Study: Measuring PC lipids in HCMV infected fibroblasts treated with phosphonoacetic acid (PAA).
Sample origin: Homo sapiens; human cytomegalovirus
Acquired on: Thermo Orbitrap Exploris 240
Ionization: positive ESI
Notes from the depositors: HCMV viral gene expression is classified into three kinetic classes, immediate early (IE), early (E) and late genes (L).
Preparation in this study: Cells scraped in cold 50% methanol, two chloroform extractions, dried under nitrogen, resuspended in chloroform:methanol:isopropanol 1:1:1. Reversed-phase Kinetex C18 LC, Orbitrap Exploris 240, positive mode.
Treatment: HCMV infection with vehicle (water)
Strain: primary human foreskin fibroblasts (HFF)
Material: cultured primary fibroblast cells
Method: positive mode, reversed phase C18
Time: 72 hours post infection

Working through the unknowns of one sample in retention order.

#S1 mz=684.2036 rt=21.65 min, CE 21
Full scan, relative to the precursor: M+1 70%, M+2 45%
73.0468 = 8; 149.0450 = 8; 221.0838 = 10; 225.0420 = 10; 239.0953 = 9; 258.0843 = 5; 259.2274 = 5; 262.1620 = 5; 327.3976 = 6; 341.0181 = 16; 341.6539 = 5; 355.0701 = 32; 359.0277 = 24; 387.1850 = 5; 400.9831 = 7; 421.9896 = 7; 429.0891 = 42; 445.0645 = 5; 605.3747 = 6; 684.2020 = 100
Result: Likely siloxane background ion. Estimated probability 0.95.

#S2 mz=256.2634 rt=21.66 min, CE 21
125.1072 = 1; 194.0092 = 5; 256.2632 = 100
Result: Ion formula C16H34NO+; adduct and structure open. May be an in-source fragment. The spectrum may be mixed.

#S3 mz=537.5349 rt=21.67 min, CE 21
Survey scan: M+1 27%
171.8707 = 3; 281.2950 = 25 "C18H37N2+"; 282.2793 = 44 "C18H36NO+"; 299.3056 = 33 "C18H39N2O+"; 317.7068 = 3; 537.5349 = 100 "C34H69N2O2+ (precursor)"
Result: Tentatively N-[2-(hexadecanoylamino)ethyl]hexadecanamide, CCCCCCCCCCCCCCCC(=O)NCCNC(=O)CCCCCCCCCCCCCCC or a related isomer (C34H68N2O2, [M+H]+). Likely class: Fatty Acyls. Estimated probability 0.51.
Ranked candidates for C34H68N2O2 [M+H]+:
  N-[2-(hexadecanoylamino)ethyl]hexadecanamide, CCCCCCCCCCCCCCCC(=O)NCCNC(=O)CCCCCCCCCCCCCCC: 0.40
  something else: 0.60

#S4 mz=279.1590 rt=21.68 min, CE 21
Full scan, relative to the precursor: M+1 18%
57.0699 = 5 "C4H9+"; 71.0855 = 8 "C5H11+"; 149.0232 = 100 "C8H5O3+"; 167.0338 = 38 "C8H7O4+"; 191.0703 = 2; 279.1587 = 6 "C16H23O4+ (precursor)"
Result: Tentatively MEHP, CCCCC(CC)COC(=O)c1ccccc1C(=O)O (C16H22O4, [M+H]+). Likely class: Benzene and substituted derivatives. Estimated probability 0.67.
Ranked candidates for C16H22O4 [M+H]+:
  MEHP, CCCCC(CC)COC(=O)c1ccccc1C(=O)O: 0.67
  Octyl hydrogen phthalate, CCCCCCCCOC(=O)c1ccccc1C(=O)O: 0.04
  something else: 0.29

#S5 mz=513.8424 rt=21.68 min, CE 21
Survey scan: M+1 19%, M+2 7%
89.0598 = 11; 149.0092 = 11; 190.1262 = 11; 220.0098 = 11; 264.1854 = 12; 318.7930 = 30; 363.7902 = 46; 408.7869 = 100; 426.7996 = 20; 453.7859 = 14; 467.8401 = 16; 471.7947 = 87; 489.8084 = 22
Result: Likely inorganic or metal-containing ion. Estimated probability 0.80.

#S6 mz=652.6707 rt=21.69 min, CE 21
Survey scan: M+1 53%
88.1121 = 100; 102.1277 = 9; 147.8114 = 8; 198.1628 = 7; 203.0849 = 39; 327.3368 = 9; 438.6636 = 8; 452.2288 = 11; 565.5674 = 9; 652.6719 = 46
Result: Formula candidates: C41H86N3O2+ 0.35. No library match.

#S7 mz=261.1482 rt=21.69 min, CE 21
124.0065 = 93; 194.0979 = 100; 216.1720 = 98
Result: Ion formula probably C16H21O3+. This scan alone may not settle the call.

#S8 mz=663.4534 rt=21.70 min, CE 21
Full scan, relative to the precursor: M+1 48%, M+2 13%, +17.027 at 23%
439.2035 = 6 "C26H32O4P+"; 495.2654 = 51 "C30H40O4P+"; 496.2693 = 2; 551.3279 = 56 "C34H48O4P+"; 552.3307 = 2; 607.3906 = 45 "C38H56O4P+ loss of C4H8"; 608.3903 = 2; 663.4535 = 100 "C42H64O4P+ (precursor)"
Result: Likely Tris(2,4-di-tert-butylphenyl)phosphate, CC(C)(C)c1ccc(OP(=O)(Oc2ccc(C(C)(C)C)cc2C(C)(C)C)Oc2ccc(C(C)(C)C)cc2C(C)(C)C)c(C(C)(C)C)c1 (C42H63O4P, [M+H]+). Likely class: Organic phosphoric acids and derivatives. Estimated probability 0.81.
Ranked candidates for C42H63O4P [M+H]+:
  Tris(2,4-di-tert-butylphenyl)phosphate, CC(C)(C)c1ccc(OP(=O)(Oc2ccc(C(C)(C)C)cc2C(C)(C)C)Oc2ccc(C(C)(C)C)cc2C(C)(C)C)c(C(C)(C)C)c1: 0.81
  something else: 0.19

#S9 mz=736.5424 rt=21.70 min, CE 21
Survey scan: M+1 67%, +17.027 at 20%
78.0213 = 3; 174.0919 = 3 "C11H12NO+"; 275.1553 = 3; 495.2667 = 4 "C35H36NaO+"; 551.3275 = 10 "C39H44NaO+"; 607.3904 = 14 "C43H52NaO+"; 663.4536 = 18 "C47H60NaO+ loss of C4H11N"; 710.9964 = 3; 736.5426 = 100 "C51H71NNaO+ (precursor)"
Result: Ion formula probably C51H71NNaO+. This scan alone may not settle the call. Estimated probability 0.85.

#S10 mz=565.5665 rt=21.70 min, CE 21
103.8503 = 3; 103.8550 = 3; 223.0678 = 3; 260.1137 = 3; 281.2948 = 12 "C18H37N2+"; 282.2794 = 23 "C18H36NO+"; 299.3057 = 18 "C18H39N2O+"; 309.3264 = 13 "C20H41N2+"; 310.3109 = 26 "C20H40NO+"; 327.3372 = 18 "C20H43N2O+"; 400.3296 = 3; 533.1598 = 3; 565.5665 = 100 "C36H73N2O2+ (precursor)"
Result: Likely N-[2-(hexadecanoylamino)ethyl]octadecanamide, CCCCCCCCCCCCCCCCCC(=O)NCCNC(=O)CCCCCCCCCCCCCCC or a close isomer (C36H72N2O2, [M+H]+). Estimated probability 0.72.
Ranked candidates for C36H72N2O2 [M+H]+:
  N-[2-(hexadecanoylamino)ethyl]octadecanamide, CCCCCCCCCCCCCCCCCC(=O)NCCNC(=O)CCCCCCCCCCCCCCC: 0.72
  something else: 0.28

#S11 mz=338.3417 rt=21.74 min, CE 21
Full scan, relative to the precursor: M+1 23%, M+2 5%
83.0854 = 1 "C6H11+"; 97.1015 = 1 "C7H13+"; 111.1166 = 1 "C8H15+"; 207.1852 = 1; 256.2632 = 7 "C16H34NO+ loss of C6H10"; 303.3047 = 1 "C22H39+ loss of H2O + NH3"; 321.3144 = 1 "C22H41O+ loss of NH3"; 338.3417 = 100 "C22H44NO+ (precursor)"
Result: Ion C22H44NO+, likely [M+H]+ of C22H43NO; structure open. Estimated probability 0.75.
Ranked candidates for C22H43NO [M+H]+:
  N-cyclohexylhexadecanamide, CCCCCCCCCCCCCCCC(=O)NC1CCCCC1: 0.11
  something else: 0.89

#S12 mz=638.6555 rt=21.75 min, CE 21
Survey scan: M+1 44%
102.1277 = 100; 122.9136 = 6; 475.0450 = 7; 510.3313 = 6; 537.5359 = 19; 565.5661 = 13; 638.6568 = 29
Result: Formula candidates: C40H84N3O2+ 0.48. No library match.

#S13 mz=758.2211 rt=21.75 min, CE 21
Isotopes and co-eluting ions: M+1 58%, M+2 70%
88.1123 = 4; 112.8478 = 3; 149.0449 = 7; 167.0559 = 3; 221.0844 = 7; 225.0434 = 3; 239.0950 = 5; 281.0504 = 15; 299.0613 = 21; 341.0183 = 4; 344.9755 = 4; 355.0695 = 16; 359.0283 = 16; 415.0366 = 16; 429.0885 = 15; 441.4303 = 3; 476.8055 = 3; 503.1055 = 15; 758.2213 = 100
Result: No confident formula. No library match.

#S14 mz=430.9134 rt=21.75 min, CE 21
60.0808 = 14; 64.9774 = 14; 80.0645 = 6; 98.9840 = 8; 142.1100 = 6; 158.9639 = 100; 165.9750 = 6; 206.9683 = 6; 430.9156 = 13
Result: Likely inorganic or metal-containing ion. This scan alone may not settle the call. Estimated probability 0.78. The spectrum may be mixed.

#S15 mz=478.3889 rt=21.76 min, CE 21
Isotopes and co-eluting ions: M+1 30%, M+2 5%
54.9731 = 3; 71.0855 = 6 "C5H11+"; 88.1120 = 100 "C5H14N+"; 142.1888 = 3; 149.0235 = 4; 232.1999 = 3; 295.1276 = 3; 296.1774 = 3; 311.7338 = 3; 420.7671 = 3; 422.7801 = 3; 478.3899 = 9 "C29H52NO4+ (precursor)"
Result: Ion formula probably C29H52NO4+. Estimated probability 0.74.

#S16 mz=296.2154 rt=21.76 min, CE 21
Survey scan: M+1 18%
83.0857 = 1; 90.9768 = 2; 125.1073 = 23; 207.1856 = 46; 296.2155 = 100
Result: Formula candidates: C16H30N3S+ 0.85. Top candidate: [M+H]+ of C16H29N3S. Under C16H30N3S+: assigned ions: 207.1856 C13H23N2+, 125.1073 C7H13N2+. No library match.

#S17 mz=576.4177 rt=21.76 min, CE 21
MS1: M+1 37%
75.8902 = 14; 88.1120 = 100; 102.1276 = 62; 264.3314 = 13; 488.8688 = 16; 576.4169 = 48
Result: Formula candidates: C34H59NO4P+ 0.18. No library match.

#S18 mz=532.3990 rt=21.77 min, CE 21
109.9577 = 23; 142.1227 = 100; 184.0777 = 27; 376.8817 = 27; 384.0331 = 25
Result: Formula candidates: C32H54NO5+ 0.09. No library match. The spectrum may be mixed.

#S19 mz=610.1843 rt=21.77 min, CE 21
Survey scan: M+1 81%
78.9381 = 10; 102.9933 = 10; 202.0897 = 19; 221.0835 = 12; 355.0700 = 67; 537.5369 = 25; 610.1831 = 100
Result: Likely siloxane background ion. This scan alone may not settle the call. Estimated probability 0.93.
